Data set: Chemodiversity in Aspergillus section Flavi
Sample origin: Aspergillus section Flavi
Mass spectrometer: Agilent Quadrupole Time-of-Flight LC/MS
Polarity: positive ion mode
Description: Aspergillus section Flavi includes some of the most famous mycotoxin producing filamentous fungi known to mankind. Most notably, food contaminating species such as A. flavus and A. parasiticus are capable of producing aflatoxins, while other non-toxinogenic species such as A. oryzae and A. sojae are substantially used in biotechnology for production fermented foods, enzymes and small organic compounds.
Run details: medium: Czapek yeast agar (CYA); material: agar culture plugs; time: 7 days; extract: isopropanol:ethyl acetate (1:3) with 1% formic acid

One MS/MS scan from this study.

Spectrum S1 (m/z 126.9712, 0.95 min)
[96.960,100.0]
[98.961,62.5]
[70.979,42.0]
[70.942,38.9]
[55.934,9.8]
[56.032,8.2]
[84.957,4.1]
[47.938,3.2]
Reads as inorganic or metal-containing ion. Confidence 0.80.
